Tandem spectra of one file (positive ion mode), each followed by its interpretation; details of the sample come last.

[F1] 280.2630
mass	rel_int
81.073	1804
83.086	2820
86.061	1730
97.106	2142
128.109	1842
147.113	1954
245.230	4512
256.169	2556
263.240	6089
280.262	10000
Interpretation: The ion is C18H34NO+. It comes off at 8.6 min.

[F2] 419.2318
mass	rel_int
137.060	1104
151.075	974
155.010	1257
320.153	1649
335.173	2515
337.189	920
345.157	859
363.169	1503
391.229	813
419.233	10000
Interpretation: Mass differences fit C4H8 to 363.169. Low-mass fragments fit 137.060 C8H9O2+. No formula scored well. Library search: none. It comes off at 8.7 min.

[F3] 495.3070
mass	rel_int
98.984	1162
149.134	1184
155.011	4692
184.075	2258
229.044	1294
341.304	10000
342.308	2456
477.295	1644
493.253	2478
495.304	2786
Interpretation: Tentative composition C24H48O8P+. Estimated probability 0.63. It comes off at 8.7 min.
Peak formulas, by exact mass: 98.984 H4O4P+ | 155.011 C3H8O5P+ | 341.304 C21H41O3+ | 495.304 precursor

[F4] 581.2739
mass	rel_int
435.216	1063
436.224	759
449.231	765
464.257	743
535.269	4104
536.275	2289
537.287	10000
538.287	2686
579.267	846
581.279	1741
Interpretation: Likely formula C34H36N4O5 ([M+H]+, ion C34H37N4O5+). Estimated probability 0.89. It comes off at 8.8 min.
Peak formulas, by exact mass: 449.231 C28H33O5+ | 464.257 C32H34NO2+ | 535.269 C33H35N4O3+ (CH2O2 lost) | 537.287 C33H37N4O3+ (CO2 lost) | 581.279 precursor
Ranked candidates for C34H36N4O5 [M+H]+: C=Cc1c2[nH]c(c1C)C=C1NC(=C3c4[nH]c(c(C)c4C(=O)C3C(=O)O)C=c3[nH]c(c(C)c3CC)=C2)C(CCC(=O)O)C1C, p=44% | C=Cc1c(C)c2cc3nc(c(CC(=O)O)c4[nH]c(cc5nc(cc1[nH]2)C(C)=C5CC)c(C)c4C(=O)O)C(CCC=O)C3C, p=8% | CCC1=C(C)c2cc3nc(cc4[nH]c(c5c6[nH]c(cc1n2)c(C)c6C(=O)OC5=O)C(CCC(=O)O)C4C)C(C)=C3C(C)C, p=8% | other, p=40%

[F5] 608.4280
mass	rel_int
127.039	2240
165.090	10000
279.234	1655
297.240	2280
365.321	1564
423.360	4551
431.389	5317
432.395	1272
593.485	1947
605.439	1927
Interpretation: Low-mass fragments fit 127.039 C6H7O3+. No formula scored well. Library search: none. It comes off at 9.0 min.

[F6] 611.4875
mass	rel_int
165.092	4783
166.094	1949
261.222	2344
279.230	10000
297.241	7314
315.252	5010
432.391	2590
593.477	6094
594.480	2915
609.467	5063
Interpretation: Tentative composition C36H67O7+. This ion alone may not settle the call. It comes off at 9.1 min.

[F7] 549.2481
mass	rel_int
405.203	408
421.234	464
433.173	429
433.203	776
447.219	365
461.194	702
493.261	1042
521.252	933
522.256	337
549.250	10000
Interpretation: Mass differences fit CO to 521.252. No formula scored well. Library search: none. It comes off at 9.1 min.

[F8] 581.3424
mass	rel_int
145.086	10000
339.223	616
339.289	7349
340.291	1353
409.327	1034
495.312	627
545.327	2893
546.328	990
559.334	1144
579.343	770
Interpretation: Likely formula C28H53O10P ([M+H]+, ion C28H54O10P+). A better scan would help confirm this. Estimated probability 0.76. It comes off at 9.1 min.
Peak formulas, by exact mass: 145.086 C7H13O3+ | 339.289 C21H39O3+

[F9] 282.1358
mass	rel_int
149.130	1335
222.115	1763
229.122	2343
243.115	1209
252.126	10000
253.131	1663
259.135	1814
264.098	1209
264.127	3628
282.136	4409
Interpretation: Mass differences fit CH2O to 252.126, C2H4O2 to 222.115. No formula scored well. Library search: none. It comes off at 9.2 min.

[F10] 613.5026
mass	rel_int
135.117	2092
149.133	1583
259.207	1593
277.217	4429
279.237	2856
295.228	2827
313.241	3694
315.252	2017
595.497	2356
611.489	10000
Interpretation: Tentative composition C36H69O7+. It comes off at 9.3 min.

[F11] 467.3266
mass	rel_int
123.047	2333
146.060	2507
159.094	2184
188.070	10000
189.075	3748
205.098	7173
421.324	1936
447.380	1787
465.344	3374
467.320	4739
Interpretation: Likely the lipid FA 18:2 amide of tryptophan (C29H42N2O3, [M+H]+). It comes off at 9.3 min.

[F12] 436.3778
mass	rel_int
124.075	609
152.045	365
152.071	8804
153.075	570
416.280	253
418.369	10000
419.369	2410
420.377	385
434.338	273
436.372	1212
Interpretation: Tentative formulas, best first: C27H50NO3+ (42% of fragment height). The first would be C27H49NO3 as [M+H]+. Under C27H50NO3+: fragments: 418.369 C27H48NO2+, 152.071 C8H10NO2+, 124.075 C7H10NO+. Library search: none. It comes off at 9.5 min.

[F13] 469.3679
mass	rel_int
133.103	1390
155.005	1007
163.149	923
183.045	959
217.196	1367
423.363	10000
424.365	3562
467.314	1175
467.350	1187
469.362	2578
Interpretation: Tentative composition C31H49O3+. Estimated probability 0.84. It comes off at 9.6 min.
Peak formulas, by exact mass: 217.196 C16H25+ | 423.363 C30H47O+ (CH2O2 lost) | 469.362 precursor

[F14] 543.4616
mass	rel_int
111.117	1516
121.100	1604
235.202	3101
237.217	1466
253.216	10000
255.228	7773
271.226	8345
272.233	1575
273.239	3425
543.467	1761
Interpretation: Low-mass fragments fit 121.100 C9H13+, 111.117 C8H15+. No formula scored well. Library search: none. It comes off at 9.6 min.

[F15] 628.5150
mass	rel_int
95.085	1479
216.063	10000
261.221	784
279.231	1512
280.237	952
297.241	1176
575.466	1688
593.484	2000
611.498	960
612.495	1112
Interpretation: Tentative composition C36H70NO7+. Estimated probability 0.62. It comes off at 9.8 min.
Peak formulas, by exact mass: 95.085 C7H11+ | 216.063 C9H12O6+• | 261.221 C18H29O+ | 279.231 C18H31O2+ | 297.241 C18H33O3+ | 575.466 C36H63O5+ (2 H2O + NH3 lost)

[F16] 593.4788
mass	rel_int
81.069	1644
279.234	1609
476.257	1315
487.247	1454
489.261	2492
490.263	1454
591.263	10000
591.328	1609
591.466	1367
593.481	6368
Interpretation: Tentative composition C36H65O6+. This ion alone may not settle the call. It comes off at 9.8 min.

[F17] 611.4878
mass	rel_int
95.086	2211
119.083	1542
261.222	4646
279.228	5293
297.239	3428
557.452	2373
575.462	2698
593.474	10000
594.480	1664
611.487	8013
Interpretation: Tentative composition C36H67O7+. It comes off at 9.8 min.

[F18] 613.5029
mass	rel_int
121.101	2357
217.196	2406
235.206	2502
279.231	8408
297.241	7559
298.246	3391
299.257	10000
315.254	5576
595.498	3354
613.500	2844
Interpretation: Tentative composition C36H69O7+. It comes off at 10.1 min.
Peak formulas, by exact mass: 121.101 C9H13+ | 235.206 C16H27O+ | 279.231 C18H31O2+ | 297.241 C18H33O3+ | 299.257 C18H35O3+ | 613.500 precursor

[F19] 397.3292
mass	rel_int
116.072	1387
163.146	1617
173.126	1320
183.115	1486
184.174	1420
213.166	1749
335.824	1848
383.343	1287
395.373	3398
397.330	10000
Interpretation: No formula scored well. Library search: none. It comes off at 10.4 min.

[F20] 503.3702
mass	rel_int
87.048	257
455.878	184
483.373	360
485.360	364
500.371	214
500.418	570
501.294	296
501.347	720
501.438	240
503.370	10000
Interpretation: Tentative composition C31H51O5+. A better scan would help confirm this. It comes off at 10.4 min.

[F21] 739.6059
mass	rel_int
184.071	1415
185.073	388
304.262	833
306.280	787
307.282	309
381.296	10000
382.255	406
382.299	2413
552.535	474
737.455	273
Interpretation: Tentative composition C42H84NaO8+. A better scan would help confirm this. Estimated probability 0.86. It comes off at 10.4 min.
Peak formulas, by exact mass: 381.296 C21H42NaO4+

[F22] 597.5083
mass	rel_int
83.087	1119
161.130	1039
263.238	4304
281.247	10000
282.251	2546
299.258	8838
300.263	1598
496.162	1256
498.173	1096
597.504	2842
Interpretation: Tentative composition C36H69O6+. Estimated probability 0.84. It comes off at 10.6 min.
Peak formulas, by exact mass: 281.247 C18H33O2+ | 299.258 C18H35O3+ | 597.504 precursor

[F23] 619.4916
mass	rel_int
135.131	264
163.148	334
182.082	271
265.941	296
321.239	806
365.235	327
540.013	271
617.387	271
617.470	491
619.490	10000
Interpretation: Tentative composition C36H68NaO6+. This ion alone may not settle the call. It comes off at 10.6 min.

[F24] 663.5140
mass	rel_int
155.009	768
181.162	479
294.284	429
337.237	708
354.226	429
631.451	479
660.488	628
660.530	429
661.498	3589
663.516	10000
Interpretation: No formula scored well. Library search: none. It comes off at 10.8 min.

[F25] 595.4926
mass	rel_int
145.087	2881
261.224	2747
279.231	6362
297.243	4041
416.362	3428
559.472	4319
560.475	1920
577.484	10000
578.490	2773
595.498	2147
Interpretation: Likely formula C36H66O6 ([M+H]+, ion C36H67O6+). Estimated probability 0.78. It comes off at 11.0 min.
Peak formulas, by exact mass: 279.231 C18H31O2+ | 297.243 C18H33O3+ | 416.362 C28H48O2+• | 559.472 C36H63O4+ (2 H2O lost) | 577.484 C36H65O5+ (H2O lost) | 578.490 C36H66O5+• | 595.498 precursor

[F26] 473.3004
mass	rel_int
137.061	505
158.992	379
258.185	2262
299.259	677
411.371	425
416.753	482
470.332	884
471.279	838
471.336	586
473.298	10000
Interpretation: Tentative composition C27H41N2O5+. It comes off at 11.1 min.

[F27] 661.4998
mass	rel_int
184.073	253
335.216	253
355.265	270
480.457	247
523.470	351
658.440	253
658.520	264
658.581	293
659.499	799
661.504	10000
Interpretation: No formula scored well. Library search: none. It comes off at 11.2 min.

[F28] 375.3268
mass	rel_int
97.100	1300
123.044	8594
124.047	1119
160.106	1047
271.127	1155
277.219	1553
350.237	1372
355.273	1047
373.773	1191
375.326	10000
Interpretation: Low-mass fragments fit 123.044 C7H7O2+. No formula scored well. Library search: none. It comes off at 11.3 min.

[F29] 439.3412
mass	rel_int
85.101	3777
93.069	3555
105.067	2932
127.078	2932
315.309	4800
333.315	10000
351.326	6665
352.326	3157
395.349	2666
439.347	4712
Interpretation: Tentative composition C26H47O5+. It comes off at 11.4 min.

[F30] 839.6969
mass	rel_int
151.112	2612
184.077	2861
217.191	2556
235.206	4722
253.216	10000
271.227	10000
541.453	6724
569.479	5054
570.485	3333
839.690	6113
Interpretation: Low-mass fragments fit 151.112 C10H15O+. No formula scored well. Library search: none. It comes off at 11.6 min.

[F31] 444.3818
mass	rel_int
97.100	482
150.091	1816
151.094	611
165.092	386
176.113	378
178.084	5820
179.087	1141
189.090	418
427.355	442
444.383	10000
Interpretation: Tentative composition C29H50NO2+. A better scan would help confirm this. It comes off at 11.6 min.

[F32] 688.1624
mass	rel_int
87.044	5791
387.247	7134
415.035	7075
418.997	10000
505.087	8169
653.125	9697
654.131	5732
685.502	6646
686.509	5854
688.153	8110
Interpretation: Mass differences fit H2O + NH3 to 653.125. Low-mass fragments fit 87.044 C4H7O2+. No formula scored well. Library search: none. It comes off at 11.8 min.

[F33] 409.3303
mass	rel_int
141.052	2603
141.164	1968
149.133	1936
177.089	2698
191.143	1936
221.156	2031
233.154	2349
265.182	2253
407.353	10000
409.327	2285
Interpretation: Low-mass fragments fit 141.164 C10H21+. No formula scored well. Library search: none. It comes off at 12.0 min.

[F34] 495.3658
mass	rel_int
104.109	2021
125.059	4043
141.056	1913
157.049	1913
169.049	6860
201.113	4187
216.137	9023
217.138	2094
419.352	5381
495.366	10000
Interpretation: Low-mass fragments fit 169.049 C8H9O4+, 125.059 C7H9O2+. No formula scored well. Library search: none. It comes off at 12.1 min.

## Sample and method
Organism: Mus musculus
Acquired on: maXis
Material: feces
Treatment: poly I:C, Streptococcus
Dataset: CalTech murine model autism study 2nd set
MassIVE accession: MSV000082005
